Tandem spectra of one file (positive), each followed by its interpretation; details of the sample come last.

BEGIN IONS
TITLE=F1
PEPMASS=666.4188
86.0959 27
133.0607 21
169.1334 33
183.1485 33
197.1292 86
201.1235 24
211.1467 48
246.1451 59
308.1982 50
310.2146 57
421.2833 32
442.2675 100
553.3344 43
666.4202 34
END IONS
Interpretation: Ion formula probably C32H56N7O8+. tR 251 s.
Assigned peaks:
- 666.4202 C32H56N7O8+ precursor
- 553.3344 C26H45N6O7+
- 421.2833 C24H39NO5+•
- 201.1235 C9H17N2O3+
- 197.1292 C10H17N2O2+
- 183.1485 C10H19N2O+
- 169.1334 C9H17N2O+
- 133.0607 C4H9N2O3+
- 86.0959 C5H12N+

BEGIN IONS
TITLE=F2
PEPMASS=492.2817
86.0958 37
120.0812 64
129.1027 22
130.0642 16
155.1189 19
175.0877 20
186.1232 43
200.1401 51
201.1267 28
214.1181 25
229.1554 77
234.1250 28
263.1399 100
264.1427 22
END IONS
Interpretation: Ion C24H38N5O6+, likely [M+H]+ of C24H37N5O6; structure open. tR 252 s.
Assigned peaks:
- 263.1399 C14H19N2O3+
- 234.1250 C14H18O3+•
- 229.1554 C11H21N2O3+
- 214.1181 C9H16N3O3+
- 201.1267 C14H17O+
- 200.1401 C9H18N3O2+
- 186.1232 C8H16N3O2+
- 130.0642 C9H8N+
- 129.1027 C6H13N2O+
- 120.0812 C8H10N+
- 86.0958 C5H12N+

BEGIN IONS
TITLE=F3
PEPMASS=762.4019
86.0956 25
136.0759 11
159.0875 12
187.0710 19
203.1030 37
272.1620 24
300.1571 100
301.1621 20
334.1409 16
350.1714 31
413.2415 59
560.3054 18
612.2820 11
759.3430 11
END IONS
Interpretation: Fragments with one fitting formula: 136.0759 C8H10NO+, 86.0956 C5H12N+. Commonly read as 86.0956 (leucine or isoleucine immonium), though other structures fit. tR 262 s.

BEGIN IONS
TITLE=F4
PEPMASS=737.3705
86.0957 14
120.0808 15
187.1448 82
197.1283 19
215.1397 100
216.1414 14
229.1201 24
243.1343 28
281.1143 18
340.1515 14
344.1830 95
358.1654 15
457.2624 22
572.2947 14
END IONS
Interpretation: Fragments with one fitting formula: 120.0808 C8H10N+, 86.0957 C5H12N+. Commonly read as 120.0808 (phenylalanine immonium), though other structures fit. tR 263 s.

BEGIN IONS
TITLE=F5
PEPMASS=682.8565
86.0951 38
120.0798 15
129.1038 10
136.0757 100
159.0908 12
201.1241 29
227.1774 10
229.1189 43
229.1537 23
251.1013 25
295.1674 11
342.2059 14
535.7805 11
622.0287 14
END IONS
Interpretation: Fragments with one fitting formula: 159.0908 C10H11N2+, 136.0757 C8H10NO+. Commonly read as 136.0757 (tyrosine immonium), though other structures fit. tR 268 s.

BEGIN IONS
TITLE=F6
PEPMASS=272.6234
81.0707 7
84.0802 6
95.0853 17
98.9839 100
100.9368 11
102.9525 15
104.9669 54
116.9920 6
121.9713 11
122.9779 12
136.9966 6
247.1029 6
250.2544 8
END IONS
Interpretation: Likely inorganic or metal-containing ion. tR 284 s.

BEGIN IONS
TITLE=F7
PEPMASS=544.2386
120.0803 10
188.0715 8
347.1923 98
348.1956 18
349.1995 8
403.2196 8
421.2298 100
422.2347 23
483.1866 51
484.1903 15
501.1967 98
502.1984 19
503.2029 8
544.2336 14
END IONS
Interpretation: Fragments with one fitting formula: 120.0803 C8H10N+. tR 285 s.

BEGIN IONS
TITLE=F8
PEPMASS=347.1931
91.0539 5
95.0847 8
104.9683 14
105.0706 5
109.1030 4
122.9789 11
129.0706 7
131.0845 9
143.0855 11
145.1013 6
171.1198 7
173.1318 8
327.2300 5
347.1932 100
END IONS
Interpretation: Fragments with one fitting formula: 173.1318 C13H17+, 145.1013 C11H13+, 143.0855 C11H11+, 129.0706 C10H9+, 105.0706 C8H9+, 95.0847 C7H11+, 91.0539 C7H7+. Commonly read as 91.0539 (benzyl or tropylium), though other structures fit. tR 336 s.

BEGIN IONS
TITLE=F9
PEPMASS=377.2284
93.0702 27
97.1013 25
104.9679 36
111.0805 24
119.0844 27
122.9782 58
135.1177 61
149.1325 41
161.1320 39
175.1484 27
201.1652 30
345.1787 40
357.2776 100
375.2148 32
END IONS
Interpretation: Ion formula probably C20H34NaO5+. This scan alone may not settle the call. tR 347 s.

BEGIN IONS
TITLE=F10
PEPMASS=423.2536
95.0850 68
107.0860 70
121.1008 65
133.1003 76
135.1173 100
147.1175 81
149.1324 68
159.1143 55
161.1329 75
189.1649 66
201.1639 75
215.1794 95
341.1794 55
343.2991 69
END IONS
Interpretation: Fragments with one fitting formula: 161.1329 C12H17+, 149.1324 C11H17+, 147.1175 C11H15+, 135.1173 C10H15+, 133.1003 C10H13+, 121.1008 C9H13+, 107.0860 C8H11+, 95.0850 C7H11+. tR 359 s.

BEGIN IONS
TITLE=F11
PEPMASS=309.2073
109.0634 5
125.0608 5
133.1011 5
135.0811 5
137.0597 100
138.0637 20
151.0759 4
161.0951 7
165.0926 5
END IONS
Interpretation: Ion C18H29O4+, likely [M+H]+ of C18H28O4; structure open. tR 433 s.
Assigned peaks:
- 161.0951 C11H13O+
- 151.0759 C9H11O2+
- 137.0597 C8H9O2+
- 135.0811 C9H11O+
- 133.1011 C10H13+

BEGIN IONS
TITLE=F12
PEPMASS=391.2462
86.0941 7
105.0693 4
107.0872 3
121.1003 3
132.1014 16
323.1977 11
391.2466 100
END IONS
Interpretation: Fragments with one fitting formula: 121.1003 C9H13+, 105.0693 C8H9+. tR 469 s.

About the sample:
Organism or sample type: Kyphosus vaigiensis
MS platform: maXis
Preparation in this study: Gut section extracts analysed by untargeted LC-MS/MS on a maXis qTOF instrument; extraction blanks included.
Setting: farmed
Treatment: Sargassum diet
Material: gut (foregut or midgut)
Title: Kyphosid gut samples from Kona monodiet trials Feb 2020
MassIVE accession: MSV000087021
